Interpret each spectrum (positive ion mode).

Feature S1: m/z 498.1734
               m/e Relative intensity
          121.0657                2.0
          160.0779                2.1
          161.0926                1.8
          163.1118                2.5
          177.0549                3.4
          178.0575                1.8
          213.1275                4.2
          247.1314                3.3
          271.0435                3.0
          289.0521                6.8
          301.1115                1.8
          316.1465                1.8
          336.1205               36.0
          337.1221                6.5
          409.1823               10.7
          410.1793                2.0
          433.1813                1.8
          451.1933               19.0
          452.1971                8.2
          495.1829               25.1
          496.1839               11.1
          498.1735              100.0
Tentatively N-feruloyl tyramine-4-O-glucoside, COc1cc(C=CC(=O)NCCc2ccc(OC3OC(CO)C(O)C(O)C3O)cc2)ccc1O or a related isomer (C24H29NO9, [M+Na]+). Eluted at 3.7 min.

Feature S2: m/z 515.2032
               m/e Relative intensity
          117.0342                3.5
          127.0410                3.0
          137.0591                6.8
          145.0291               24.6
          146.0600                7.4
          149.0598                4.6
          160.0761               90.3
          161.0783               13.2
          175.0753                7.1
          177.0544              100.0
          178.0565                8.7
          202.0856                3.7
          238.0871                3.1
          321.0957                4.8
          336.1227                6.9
C26H31N2O9+; most likely C26H30N2O9 as [M+H]+. No structure assigned. Confidence 0.77. Eluted at 3.7 min.
Ranked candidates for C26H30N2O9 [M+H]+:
- N-[2-[5-(beta-d-glucosyloxy)-1h-indol-3-yl]ethyl]ferulamid, COc1cc(C=CC(=O)NCCc2c[nH]c3ccc(OC4OC(CO)C(O)C(O)C4O)cc23)ccc1O, p=0.28
- COc1cc(C=CC(=O)NCCc2c[nH]c3ccc(O)cc23)ccc1OC1OC(CO)C(O)C(O)C1O (in silico), p=0.12
- none of these, p=0.60
Peak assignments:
- 137.0591 = C8H9O2+
- 145.0291 = C9H5O2+
- 146.0600 = C9H8NO+
- 149.0598 = C9H9O2+
- 160.0761 = C10H10NO+
- 175.0753 = C11H11O2+
- 177.0544 = C10H9O3+
- 336.1227 = C20H18NO4+

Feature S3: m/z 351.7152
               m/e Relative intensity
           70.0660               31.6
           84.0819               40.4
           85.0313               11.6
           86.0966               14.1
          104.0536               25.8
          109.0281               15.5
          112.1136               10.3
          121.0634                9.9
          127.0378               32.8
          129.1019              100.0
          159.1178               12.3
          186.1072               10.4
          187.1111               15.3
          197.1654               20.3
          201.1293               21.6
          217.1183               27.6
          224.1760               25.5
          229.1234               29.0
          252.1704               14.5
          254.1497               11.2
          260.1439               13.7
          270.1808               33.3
Small ions: 86.0966 C5H12N+. No formula scored well. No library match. Eluted at 3.7 min.

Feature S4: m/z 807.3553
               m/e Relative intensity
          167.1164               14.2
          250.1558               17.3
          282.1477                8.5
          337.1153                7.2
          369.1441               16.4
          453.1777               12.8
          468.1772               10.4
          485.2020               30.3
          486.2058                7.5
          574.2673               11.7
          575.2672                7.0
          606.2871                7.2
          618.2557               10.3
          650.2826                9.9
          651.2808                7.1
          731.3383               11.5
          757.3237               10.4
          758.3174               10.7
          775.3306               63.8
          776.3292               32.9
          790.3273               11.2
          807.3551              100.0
Mass differences fit NH3 to 790.3273, CH4O to 775.3306. No formula scored well. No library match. Eluted at 3.8 min.

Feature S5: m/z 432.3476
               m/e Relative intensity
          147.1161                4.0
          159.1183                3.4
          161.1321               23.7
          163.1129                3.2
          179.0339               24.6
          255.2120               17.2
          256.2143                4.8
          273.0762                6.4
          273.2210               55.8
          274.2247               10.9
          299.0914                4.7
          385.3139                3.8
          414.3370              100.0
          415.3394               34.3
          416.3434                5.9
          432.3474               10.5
Tentatively CC1CNC2C(C)C3C(CC4C5CCC6CC(O)CCC6(C)C5CCC43C)OC2(O)C1 or a related isomer (C27H45NO3, [M+H]+). A better scan would help confirm this. Confidence 0.50. Eluted at 4.1 min.
Ranked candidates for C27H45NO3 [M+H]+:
- CC1CNC2C(C)C3C(CC4C5CCC6CC(O)CCC6(C)C5CCC43C)OC2(O)C1, p=0.32
- CC1CNC2(CC1O)OC1CC3C4CCC5CC(O)CCC5(C)C4CCC3(C)C1C2C, p=0.05
- Peimine, CC1CCC2N(C1)CC1C3CC4C(CC(O)C5CC(O)CCC54C)C3CCC1C2(C)O, p=0.03
- none of these, p=0.60
Peak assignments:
- 161.1321 = C12H17+
- 255.2120 = C19H27+
- 273.2210 = C19H29O+
- 414.3370 = C27H44NO2+
- 432.3474 = C27H46NO3+ (precursor)

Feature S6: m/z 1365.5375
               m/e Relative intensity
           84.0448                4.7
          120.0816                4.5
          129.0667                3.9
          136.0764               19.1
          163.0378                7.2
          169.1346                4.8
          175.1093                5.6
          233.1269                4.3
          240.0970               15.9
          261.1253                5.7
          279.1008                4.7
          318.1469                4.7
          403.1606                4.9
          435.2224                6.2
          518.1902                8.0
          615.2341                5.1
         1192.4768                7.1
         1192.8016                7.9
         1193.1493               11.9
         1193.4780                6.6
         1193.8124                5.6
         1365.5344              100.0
Small ions: 169.1346 C9H17N2O+, 136.0764 C8H10NO+, 120.0816 C8H10N+, 84.0448 C4H6NO+. No formula scored well. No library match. Eluted at 4.6 min.

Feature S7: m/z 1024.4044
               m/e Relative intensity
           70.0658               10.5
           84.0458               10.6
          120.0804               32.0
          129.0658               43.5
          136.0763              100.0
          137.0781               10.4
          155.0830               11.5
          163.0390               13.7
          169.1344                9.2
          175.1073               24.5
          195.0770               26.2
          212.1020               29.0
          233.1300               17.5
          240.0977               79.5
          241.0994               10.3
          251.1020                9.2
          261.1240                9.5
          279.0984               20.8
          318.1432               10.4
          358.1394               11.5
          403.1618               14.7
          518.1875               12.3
Small ions: 169.1344 C9H17N2O+, 136.0763 C8H10NO+, 129.0658 C5H9N2O2+, 120.0804 C8H10N+, 70.0658 C4H8N+. No formula scored well. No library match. Eluted at 4.6 min.

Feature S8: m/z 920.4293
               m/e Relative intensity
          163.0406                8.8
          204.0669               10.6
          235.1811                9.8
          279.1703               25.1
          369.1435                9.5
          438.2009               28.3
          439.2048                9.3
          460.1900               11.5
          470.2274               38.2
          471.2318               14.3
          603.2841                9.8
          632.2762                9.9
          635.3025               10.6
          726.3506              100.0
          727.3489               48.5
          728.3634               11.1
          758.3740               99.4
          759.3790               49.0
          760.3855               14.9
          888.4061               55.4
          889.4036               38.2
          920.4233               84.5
Mass differences fit CH4O to 888.4061, C6H10O5 to 758.3740. No formula scored well. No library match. Eluted at 4.7 min.

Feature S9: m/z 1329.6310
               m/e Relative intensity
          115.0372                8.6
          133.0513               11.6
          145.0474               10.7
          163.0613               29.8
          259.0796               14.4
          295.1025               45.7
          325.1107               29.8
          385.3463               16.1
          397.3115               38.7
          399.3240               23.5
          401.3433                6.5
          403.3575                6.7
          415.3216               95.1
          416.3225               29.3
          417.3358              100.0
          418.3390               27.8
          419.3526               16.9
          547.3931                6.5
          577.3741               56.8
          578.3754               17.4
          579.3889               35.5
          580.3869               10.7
Ion formula probably C61H101O31+. Confidence 0.53. Eluted at 4.7 min.
Peak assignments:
- 163.0613 = C6H11O5+
- 295.1025 = C11H19O9+
- 385.3463 = C27H45O+
- 397.3115 = C27H41O2+
- 401.3433 = C27H45O2+
- 403.3575 = C27H47O2+
- 415.3216 = C27H43O3+
- 417.3358 = C27H45O3+
- 419.3526 = C27H47O3+

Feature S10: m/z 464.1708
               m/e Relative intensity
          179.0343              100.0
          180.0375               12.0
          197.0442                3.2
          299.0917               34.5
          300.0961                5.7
Ranked ion formulas (unconfirmed): C18H30N3O9S+ (score 0.38, explains 100%). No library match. Eluted at 4.8 min.

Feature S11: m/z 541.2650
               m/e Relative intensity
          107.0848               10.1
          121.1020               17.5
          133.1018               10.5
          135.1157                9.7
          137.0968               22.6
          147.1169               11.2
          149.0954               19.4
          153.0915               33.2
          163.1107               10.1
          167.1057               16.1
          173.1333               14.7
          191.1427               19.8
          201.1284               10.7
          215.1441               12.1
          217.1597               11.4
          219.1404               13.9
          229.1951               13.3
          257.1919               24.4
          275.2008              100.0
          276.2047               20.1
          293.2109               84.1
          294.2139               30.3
C27H41O11+; most likely C27H40O11 as [M+H]+. No structure assigned. Confidence 0.78. Eluted at 4.9 min.
Peak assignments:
- 107.0848 = C8H11+
- 121.1020 = C9H13+
- 133.1018 = C10H13+
- 137.0968 = C9H13O+
- 147.1169 = C11H15+
- 153.0915 = C9H13O2+
- 173.1333 = C13H17+
- 191.1427 = C13H19O+
- 201.1284 = C14H17O+
- 215.1441 = C15H19O+
- 217.1597 = C15H21O+
- 229.1951 = C17H25+
- 275.2008 = C18H27O2+
- 293.2109 = C18H29O3+

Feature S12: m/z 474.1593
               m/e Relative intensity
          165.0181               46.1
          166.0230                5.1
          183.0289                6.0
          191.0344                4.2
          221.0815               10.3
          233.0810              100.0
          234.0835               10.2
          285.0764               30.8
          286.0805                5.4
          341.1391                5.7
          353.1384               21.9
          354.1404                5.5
Ion formula probably C24H28NO7S+. Confidence 0.75. Eluted at 4.9 min.
Peak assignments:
- 165.0181 = C8H5O4+
- 183.0289 = C8H7O5+
- 191.0344 = C10H7O4+
- 221.0815 = C12H13O4+
- 233.0810 = C13H13O4+
- 285.0764 = C16H13O5+
- 341.1391 = C20H21O5+
- 353.1384 = C21H21O5+

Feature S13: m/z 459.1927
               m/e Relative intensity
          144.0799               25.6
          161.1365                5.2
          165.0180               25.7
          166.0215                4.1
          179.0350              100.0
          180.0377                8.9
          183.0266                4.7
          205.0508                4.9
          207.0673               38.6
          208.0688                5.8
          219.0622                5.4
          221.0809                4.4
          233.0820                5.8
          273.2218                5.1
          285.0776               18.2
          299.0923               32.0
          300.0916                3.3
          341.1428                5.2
C27H27N2O5+; most likely C27H26N2O5 as [M+H]+. No structure assigned. A better scan would help confirm this. Confidence 0.88. Eluted at 5.0 min.
Peak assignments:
- 165.0180 = C8H5O4+
- 179.0350 = C9H7O4+
- 205.0508 = C11H9O4+
- 207.0673 = C14H9NO+•
- 221.0809 = C12H13O4+
- 233.0820 = C13H13O4+
- 299.0923 = C17H15O5+

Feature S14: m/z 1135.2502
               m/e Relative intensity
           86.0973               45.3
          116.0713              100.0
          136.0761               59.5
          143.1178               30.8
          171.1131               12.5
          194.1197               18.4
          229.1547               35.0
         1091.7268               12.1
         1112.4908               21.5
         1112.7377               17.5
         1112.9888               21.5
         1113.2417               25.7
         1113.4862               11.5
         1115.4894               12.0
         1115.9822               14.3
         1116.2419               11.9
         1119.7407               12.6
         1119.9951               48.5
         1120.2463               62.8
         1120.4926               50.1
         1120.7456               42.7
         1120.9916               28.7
Small ions: 171.1131 C8H15N2O2+, 136.0761 C8H10NO+, 116.0713 C5H10NO2+, 86.0973 C5H12N+. No formula scored well. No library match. Eluted at 5.1 min.

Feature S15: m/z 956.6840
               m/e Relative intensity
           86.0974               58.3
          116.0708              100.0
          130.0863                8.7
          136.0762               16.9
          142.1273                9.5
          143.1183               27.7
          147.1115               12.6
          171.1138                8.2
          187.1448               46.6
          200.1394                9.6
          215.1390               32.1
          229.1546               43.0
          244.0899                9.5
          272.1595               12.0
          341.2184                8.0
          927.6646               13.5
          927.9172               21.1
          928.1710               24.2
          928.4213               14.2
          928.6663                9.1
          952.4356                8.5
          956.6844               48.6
Small ions: 143.1183 C7H15N2O+, 136.0762 C8H10NO+, 130.0863 C6H12NO2+, 116.0708 C5H10NO2+. No formula scored well. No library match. Eluted at 5.2 min.

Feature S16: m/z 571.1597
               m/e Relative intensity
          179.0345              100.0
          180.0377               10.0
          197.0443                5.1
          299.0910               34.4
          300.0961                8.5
Ion formula probably C32H27O10+. Confidence 0.73. Eluted at 6.6 min.
Peak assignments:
- 179.0345 = C9H7O4+
- 197.0443 = C9H9O5+
- 299.0910 = C17H15O5+

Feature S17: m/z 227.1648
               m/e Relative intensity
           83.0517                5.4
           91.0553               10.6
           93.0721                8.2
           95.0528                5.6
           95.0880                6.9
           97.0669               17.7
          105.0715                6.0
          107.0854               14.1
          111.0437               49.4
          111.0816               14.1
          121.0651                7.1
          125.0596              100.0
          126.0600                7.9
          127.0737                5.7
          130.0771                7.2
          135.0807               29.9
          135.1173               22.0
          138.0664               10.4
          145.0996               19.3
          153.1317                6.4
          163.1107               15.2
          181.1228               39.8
Ion formula probably C13H23O3+. This spectrum alone may not be enough to confirm it. Confidence 0.76. Eluted at 6.8 min.
Peak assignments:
- 91.0553 = C7H7+
- 107.0854 = C8H11+
- 111.0437 = C6H7O2+
- 111.0816 = C7H11O+
- 121.0651 = C8H9O+
- 125.0596 = C7H9O2+
- 135.1173 = C10H15+
- 181.1228 = C11H17O2+

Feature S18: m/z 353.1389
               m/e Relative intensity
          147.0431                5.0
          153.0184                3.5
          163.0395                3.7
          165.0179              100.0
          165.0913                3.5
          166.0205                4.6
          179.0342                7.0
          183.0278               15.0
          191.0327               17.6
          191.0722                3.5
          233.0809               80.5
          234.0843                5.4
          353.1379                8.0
C21H21O5+; most likely C21H20O5 as [M+H]+. No structure assigned. Confidence 0.83. Eluted at 7.0 min.
Peak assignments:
- 165.0179 = C8H5O4+
- 179.0342 = C9H7O4+
- 233.0809 = C13H13O4+
- 353.1379 = C21H21O5+ (precursor)

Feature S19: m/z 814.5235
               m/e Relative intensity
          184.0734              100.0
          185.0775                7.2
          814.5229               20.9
Ion formula probably C43H77NO11P+. Class: Glycerophospholipids. Confidence 0.68. Eluted at 8.1 min.
Peak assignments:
- 184.0734 = C5H15NO4P+
- 814.5229 = C43H77NO11P+ (precursor)

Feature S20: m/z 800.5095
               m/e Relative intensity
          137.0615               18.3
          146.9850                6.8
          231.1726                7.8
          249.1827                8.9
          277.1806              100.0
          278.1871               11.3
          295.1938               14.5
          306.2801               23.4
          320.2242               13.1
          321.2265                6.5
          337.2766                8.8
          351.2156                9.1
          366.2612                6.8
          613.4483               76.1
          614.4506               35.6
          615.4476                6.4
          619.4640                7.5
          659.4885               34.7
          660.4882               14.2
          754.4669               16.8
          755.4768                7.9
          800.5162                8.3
Mass differences fit C2H6O to 754.4669, C2H8NO4P to 659.4885. No formula scored well. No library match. Eluted at 8.9 min.

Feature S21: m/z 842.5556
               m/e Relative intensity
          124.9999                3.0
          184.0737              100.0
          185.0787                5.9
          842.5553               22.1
Ion formula probably C45H81NO11P+. Confidence 0.58. Eluted at 9.1 min.
Peak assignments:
- 184.0737 = C5H15NO4P+
- 842.5553 = C45H81NO11P+ (precursor)

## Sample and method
Source given for the study: food metagenome
Acquired on: maXis
Extract: ethanol
Method: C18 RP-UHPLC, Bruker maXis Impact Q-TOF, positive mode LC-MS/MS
Material: food and beverage
Study: Global Foodomics dataset 3500
Repository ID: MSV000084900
